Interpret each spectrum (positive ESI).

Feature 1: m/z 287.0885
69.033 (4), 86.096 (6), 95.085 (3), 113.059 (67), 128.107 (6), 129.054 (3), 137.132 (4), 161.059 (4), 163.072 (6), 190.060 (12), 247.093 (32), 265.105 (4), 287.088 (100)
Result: Best ion formula, uncertain: C14H16NaO5+. Estimated probability 0.63. Retention time: 3.7 min.

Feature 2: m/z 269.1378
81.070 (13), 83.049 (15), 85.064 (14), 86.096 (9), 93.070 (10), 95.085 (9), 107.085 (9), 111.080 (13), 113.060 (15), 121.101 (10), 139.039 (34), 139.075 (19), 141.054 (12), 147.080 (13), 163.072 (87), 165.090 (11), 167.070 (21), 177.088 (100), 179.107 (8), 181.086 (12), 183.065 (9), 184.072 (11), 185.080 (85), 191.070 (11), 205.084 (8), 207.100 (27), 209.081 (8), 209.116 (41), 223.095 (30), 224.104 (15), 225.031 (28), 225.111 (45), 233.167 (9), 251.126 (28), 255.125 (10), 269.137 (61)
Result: C14H21O5+; most likely C14H20O5 as [M+H]+. No structure assigned. Estimated probability 0.96. Retention time: 3.8 min.
Possible structures for C14H20O5 [M+H]+ (probability): COc1cc(C(C)(O)C=C(C)C(C)O)oc(=O)c1C 14%; COc1cc(C(C)=CC(C)(O)C(C)O)oc(=O)c1C 4%; something else 82%

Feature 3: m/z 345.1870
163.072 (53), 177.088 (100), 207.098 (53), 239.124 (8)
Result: Best ion formula, uncertain: C15H30NaO7+. Another ion of the same compound would help confirm this. Estimated probability 0.62. Retention time: 3.8 min.

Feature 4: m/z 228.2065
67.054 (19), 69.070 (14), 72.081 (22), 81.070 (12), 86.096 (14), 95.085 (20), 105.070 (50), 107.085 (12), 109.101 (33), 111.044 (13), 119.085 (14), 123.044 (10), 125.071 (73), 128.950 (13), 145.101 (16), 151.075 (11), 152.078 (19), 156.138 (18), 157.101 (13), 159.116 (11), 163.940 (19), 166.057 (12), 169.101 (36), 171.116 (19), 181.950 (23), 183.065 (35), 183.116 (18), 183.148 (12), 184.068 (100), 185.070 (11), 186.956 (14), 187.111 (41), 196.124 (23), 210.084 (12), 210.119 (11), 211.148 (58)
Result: Best ion formula, uncertain: C12H26N3O+. The call may need more than this one scan. Retention time: 3.8 min.

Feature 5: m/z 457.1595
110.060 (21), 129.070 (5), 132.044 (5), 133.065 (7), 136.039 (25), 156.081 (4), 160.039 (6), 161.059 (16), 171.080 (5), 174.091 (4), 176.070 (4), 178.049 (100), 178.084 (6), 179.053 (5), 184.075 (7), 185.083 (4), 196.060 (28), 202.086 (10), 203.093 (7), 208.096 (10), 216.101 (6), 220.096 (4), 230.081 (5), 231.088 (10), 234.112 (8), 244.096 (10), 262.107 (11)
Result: Likely calcium adduct ion: CaC17H29N4O8+. Estimated probability 0.53. Retention time: 3.8 min.

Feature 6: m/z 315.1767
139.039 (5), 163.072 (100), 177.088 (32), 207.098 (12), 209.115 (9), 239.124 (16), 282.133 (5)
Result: Best ion formula, uncertain: C12H23N6O4+. Another ion of the same compound would help confirm this. Estimated probability 0.85. Retention time: 3.8 min.

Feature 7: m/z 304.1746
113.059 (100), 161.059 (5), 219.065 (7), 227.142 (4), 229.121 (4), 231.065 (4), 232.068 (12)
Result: [M+NH4]+ of C14H22O6; best candidate, uncertain: C=C(C)C(=O)OCCOCCOCCOC(=O)C(=C)C. Estimated probability 0.62. Retention time: 3.7 min.
Possible structures for C14H22O6 [M+NH4]+ (probability): C=C(C)C(=O)OCCOCCOCCOC(=O)C(=C)C 62%; CC=CC(=O)OCCOCCOCCOC(=O)C=CC 3%; something else 35%

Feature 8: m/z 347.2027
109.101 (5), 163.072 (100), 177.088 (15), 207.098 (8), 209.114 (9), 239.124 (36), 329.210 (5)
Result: [M+H]+ of C13H26N6O5; best candidate, uncertain: COCNc1nc(N(COC)COC)nc(N(COC)COC)n1. Estimated probability 0.66. Retention time: 3.8 min.
Possible structures for C13H26N6O5 [M+H]+ (probability): COCNc1nc(N(COC)COC)nc(N(COC)COC)n1 66%; something else 34%

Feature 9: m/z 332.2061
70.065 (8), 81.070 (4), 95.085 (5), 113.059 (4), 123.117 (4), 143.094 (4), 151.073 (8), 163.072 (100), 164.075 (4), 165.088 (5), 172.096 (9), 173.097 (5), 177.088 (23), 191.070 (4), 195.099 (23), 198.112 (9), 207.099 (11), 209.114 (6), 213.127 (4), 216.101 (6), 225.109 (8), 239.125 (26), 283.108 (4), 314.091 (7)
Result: Best ion formula, uncertain: C16H30NO6+. This scan alone may not settle the call. Some main peaks are unassigned, so the spectrum may be mixed. Retention time: 3.8 min.

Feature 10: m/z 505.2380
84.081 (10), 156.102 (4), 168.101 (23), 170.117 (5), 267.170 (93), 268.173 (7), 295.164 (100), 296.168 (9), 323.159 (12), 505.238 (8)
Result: Ranked ion formulas (unconfirmed): C23H41N2O6S2+ (score 0.25, explains 100%). Low-mass fragments fit 170.117 C9H16NO2+, 84.081 C5H10N+. Retention time: 3.7 min.

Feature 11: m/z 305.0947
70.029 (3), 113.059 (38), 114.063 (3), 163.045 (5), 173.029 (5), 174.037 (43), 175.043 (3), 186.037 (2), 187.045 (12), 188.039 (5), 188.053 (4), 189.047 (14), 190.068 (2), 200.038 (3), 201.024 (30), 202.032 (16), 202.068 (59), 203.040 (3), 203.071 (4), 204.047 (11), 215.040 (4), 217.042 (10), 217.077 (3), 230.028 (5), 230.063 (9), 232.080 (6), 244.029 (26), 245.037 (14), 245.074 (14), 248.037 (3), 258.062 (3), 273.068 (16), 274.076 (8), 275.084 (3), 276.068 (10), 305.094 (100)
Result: C15H17N2O3S+; most likely C15H16N2O3S as [M+H]+. No structure assigned. Estimated probability 0.76. Retention time: 3.8 min.

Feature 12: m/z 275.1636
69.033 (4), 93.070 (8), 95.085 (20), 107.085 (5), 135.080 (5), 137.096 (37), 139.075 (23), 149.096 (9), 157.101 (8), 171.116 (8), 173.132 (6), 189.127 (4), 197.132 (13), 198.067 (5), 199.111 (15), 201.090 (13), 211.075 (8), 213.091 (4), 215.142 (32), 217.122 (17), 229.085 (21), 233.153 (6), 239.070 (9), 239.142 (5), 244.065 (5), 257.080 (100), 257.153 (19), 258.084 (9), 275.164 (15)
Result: Composition C17H23O3+; not identified further. Estimated probability 0.98. Retention time: 3.9 min.

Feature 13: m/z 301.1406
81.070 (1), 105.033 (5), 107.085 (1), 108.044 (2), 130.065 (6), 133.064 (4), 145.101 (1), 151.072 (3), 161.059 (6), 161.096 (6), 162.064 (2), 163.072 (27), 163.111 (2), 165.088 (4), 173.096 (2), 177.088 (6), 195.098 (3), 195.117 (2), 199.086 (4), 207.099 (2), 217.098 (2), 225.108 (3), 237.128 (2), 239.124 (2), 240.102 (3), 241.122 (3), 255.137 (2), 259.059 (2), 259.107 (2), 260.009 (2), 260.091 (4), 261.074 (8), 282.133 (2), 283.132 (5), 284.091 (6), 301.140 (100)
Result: Best ion formula, uncertain: C16H22NaO4+. Estimated probability 0.76. Retention time: 3.7 min.

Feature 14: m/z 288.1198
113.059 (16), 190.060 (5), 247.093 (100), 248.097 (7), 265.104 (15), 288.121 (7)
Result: Best ion formula, uncertain: C14H19NNaO4+. Another ion of the same compound would help confirm this. Estimated probability 0.67. Retention time: 3.7 min.

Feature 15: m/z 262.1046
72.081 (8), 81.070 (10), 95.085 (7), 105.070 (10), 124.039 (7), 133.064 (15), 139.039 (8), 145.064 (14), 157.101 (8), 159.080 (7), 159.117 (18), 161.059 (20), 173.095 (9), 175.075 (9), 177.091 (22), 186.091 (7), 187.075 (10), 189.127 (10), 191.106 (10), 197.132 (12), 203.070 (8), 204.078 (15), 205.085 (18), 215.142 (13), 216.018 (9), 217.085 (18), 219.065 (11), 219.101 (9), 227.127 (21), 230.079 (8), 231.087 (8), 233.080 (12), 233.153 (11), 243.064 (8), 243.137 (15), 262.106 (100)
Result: C12H17NNaO4+; most likely C12H17NO4 as [M+Na]+. No structure assigned. This scan alone may not settle the call. Estimated probability 0.73. Retention time: 3.8 min.
Possible structures for C12H17NO4 [M+Na]+ (probability): Dihydroisoflavipucine, Cc1cc2c(c(=O)[nH]1)OC(C(O)CC(C)C)O2 14%; something else 86%

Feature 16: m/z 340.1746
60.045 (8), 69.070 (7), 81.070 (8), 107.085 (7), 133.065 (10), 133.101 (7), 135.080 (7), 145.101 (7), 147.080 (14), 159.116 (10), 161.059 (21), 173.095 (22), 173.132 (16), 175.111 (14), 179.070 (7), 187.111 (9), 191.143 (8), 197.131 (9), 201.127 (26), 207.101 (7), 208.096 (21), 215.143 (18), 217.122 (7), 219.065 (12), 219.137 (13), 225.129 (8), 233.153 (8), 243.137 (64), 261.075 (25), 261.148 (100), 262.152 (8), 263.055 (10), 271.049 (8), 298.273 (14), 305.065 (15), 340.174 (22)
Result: Best ion formula, uncertain: C17H26NO6+. Estimated probability 0.89. Retention time: 3.7 min.

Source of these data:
Source: Alternaria
MS platform: Q Exactive
Run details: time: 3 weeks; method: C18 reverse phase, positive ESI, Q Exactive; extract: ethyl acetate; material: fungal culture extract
Project: Chemical and Genetic Fungal Diversity
MassIVE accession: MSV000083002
